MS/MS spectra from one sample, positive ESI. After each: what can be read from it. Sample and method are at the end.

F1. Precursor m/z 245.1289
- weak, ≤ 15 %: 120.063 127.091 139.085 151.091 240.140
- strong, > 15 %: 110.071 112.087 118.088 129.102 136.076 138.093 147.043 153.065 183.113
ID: By mass alone: 136.076 C8H10NO+, 112.087 C5H10N3+, 110.071 C5H8N3+. No formula scored well. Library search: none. Retention 95 s.

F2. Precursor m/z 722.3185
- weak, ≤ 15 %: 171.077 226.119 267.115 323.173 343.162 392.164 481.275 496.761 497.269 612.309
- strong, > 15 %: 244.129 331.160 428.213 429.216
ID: By mass alone: 171.077 C7H11N2O3+. No formula scored well. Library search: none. Retention 252 s.

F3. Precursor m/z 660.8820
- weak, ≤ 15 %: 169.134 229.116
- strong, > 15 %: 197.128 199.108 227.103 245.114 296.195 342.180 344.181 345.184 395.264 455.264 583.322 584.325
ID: By mass alone: 169.134 C9H17N2O+. No formula scored well. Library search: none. Retention 318 s.

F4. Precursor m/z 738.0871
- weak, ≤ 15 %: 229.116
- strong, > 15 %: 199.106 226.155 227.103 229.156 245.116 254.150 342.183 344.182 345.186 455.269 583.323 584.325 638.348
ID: No formula scored well. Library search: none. Retention 369 s.

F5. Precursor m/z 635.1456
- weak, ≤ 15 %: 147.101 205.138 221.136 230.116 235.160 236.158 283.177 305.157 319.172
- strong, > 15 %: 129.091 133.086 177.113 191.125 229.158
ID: By mass alone: 133.086 C6H13O3+, 129.091 C7H13O2+. No formula scored well. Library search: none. Retention 400 s.

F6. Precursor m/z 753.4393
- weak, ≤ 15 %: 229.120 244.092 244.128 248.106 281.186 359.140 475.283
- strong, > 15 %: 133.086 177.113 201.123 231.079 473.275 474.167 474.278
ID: By mass alone: 133.086 C6H13O3+. No formula scored well. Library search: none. Retention 442 s.

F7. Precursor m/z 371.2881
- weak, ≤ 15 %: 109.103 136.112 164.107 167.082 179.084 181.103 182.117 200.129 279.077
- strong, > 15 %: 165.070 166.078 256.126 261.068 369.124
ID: By mass alone: 165.070 C13H9+, 164.107 C10H14NO+, 136.112 C9H14N+. No formula scored well. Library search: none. Retention 539 s.

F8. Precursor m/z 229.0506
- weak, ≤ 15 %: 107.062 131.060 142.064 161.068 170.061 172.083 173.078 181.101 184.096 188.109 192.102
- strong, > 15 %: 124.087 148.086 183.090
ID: No formula scored well. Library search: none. Retention 633 s.

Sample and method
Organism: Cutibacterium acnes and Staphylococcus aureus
Mass spectrometer: maXis
Study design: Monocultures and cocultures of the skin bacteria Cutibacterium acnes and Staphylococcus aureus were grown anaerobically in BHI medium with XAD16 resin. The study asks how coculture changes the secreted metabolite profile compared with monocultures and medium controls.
This injection: medium: BHI with XAD16; material: culture XAD16 extract; method: C18 reversed phase, maXis Q-TOF, ESI positive; setting: anaerobic; strain: KPA171202 and JE2; treatment: coculture; extract: methanol-water (4:1)
Title: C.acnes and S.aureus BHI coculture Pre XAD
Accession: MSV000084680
